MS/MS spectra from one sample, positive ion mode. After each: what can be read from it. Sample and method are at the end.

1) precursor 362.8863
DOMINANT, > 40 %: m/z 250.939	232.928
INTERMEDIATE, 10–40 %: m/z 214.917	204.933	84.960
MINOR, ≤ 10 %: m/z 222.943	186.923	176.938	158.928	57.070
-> Likely inorganic or metal-containing ion. (p = 0.80). Retention time: 0.3 min.

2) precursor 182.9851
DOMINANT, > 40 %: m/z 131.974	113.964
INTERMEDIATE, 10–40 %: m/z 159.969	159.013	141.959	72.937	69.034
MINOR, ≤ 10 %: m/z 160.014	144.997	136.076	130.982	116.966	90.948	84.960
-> Probably not a sample metabolite as such: iron adduct ion, FeC5H7N2O2+. (p = 0.93). Retention time: 0.3 min.

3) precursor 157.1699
DOMINANT, > 40 %: m/z 157.170 [precursor]	140.143 [C9H18N+]	125.003	84.960	58.066 [C3H8N+]
INTERMEDIATE, 10–40 %: m/z 106.992	102.970	97.008
MINOR, ≤ 10 %: m/z 141.147	120.981	111.968
-> [M+H]+ of C9H20N2; best candidate, uncertain: 4-Amino-2,2,6,6-tetramethylpyridine, CC1(C)CC(N)CC(C)(C)N1. (p = 0.67). Retention time: 0.4 min.
Structure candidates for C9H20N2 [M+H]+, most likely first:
- 4-Amino-2,2,6,6-tetramethylpyridine, CC1(C)CC(N)CC(C)(C)N1, p=0.67
- other, p=0.33

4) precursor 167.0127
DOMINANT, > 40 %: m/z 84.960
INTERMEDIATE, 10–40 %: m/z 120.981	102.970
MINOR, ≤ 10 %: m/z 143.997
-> Probably not a sample metabolite as such: calcium adduct ion, CaC5H7N2O2+. (p = 0.89). Retention time: 0.4 min.

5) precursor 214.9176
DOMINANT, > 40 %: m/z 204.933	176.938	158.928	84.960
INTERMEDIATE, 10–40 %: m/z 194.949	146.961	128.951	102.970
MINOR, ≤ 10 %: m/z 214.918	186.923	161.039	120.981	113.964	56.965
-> Likely inorganic or metal-containing ion. (p = 0.80). Retention time: 0.4 min.

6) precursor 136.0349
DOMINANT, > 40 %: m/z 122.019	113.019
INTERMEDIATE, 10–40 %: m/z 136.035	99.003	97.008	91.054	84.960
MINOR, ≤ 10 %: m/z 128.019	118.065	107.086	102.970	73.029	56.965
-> Small ions: 91.054 C7H7+. Retention time: 0.4 min.

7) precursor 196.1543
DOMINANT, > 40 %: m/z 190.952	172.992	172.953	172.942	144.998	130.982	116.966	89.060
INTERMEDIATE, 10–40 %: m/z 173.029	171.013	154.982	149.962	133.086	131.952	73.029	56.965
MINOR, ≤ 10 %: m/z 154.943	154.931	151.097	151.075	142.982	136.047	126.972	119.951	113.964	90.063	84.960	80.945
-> Tentative composition C8H22NO4+. Much of the strong signal is not assigned to this ion. Retention time: 0.4 min.

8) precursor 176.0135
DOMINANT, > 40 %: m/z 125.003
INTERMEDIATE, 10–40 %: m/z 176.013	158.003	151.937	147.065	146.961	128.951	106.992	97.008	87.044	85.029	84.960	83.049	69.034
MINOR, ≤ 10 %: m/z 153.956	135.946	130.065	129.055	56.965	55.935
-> Likely inorganic or metal-containing ion. A better scan would help confirm this. (p = 0.78). Retention time: 0.4 min.

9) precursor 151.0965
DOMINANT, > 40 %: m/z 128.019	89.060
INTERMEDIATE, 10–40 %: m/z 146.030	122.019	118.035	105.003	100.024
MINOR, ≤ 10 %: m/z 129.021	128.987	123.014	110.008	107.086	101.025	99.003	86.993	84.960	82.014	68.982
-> Likely Triethylene glycol, OCCOCCOCCO (C6H14O4, [M+H]+). Much of the strong signal is not assigned to this ion. Retention time: 0.4 min.

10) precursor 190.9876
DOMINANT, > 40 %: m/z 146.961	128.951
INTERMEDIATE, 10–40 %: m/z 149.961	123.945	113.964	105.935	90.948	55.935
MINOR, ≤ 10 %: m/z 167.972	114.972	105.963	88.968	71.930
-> Likely inorganic or metal-containing ion. (p = 0.80). Retention time: 0.4 min.

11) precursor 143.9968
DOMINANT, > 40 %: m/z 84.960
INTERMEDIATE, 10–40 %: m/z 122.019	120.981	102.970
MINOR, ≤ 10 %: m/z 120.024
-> Likely inorganic or metal-containing ion. (p = 0.80). Retention time: 0.4 min.

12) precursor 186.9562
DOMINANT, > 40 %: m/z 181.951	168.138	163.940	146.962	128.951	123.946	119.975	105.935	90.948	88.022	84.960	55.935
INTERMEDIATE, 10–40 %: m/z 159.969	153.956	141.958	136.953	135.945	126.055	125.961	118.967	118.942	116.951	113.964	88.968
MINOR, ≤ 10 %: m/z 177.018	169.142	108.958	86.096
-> Likely inorganic or metal-containing ion. (p = 0.80). Retention time: 0.4 min.

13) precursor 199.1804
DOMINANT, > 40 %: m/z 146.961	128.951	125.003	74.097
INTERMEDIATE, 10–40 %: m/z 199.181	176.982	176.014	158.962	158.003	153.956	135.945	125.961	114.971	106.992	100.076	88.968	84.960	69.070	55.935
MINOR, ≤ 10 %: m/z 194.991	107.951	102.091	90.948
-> Ion C11H23N2O+, likely [M+H]+ of C11H22N2O; structure open. Much of the strong signal is not assigned to this ion. Retention time: 0.4 min.

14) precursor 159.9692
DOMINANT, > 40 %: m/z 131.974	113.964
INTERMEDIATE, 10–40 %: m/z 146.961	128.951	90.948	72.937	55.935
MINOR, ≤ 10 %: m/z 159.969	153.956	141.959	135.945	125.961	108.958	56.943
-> Likely inorganic or metal-containing ion. (p = 0.80). Retention time: 0.4 min.

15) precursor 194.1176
DOMINANT, > 40 %: m/z 194.118 [precursor]	135.044 [C8H7O2+]
INTERMEDIATE, 10–40 %: m/z 58.066 [C3H8N+]
MINOR, ≤ 10 %: m/z 170.973	107.049 [C7H7O+]	89.060
-> [M]+ of C11H16NO2; best candidate, uncertain: (4-carboxyphenyl)methyl-trimethylazanium, C[N+](C)(C)Cc1ccc(C(=O)O)cc1. (p = 0.57). Retention time: 0.4 min.
Structure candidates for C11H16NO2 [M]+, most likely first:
- (4-carboxyphenyl)methyl-trimethylazanium, C[N+](C)(C)Cc1ccc(C(=O)O)cc1, p=0.57
- (3-carboxyphenyl)methyl-trimethylazanium, C[N+](C)(C)Cc1cccc(C(=O)O)c1, p=0.06
- other, p=0.37

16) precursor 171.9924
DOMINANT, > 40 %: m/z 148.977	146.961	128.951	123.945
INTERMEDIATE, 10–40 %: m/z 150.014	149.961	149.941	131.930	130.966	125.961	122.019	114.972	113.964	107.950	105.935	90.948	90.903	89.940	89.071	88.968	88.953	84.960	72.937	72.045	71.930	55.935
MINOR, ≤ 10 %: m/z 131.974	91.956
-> Likely inorganic or metal-containing ion. (p = 0.80). Retention time: 0.4 min.

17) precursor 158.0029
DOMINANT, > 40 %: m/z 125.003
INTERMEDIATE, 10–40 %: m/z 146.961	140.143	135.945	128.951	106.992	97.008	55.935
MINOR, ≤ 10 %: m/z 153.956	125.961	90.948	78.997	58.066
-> Unassigned. Retention time: 0.4 min.

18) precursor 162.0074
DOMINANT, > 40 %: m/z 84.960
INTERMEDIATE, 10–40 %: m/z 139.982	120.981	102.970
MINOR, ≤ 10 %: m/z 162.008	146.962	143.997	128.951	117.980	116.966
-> Likely inorganic or metal-containing ion. (p = 0.80). Retention time: 0.5 min.

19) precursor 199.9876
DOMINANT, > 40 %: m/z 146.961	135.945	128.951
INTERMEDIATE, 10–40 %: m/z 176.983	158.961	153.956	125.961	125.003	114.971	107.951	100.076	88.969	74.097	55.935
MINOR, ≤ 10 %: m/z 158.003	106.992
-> Likely inorganic or metal-containing ion. (p = 0.80). Retention time: 0.5 min.

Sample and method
Mass spectrometer: Q Exactive
Run type: blank
Method: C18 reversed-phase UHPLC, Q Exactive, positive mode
Study: EMP 500 Metabolomics
Repository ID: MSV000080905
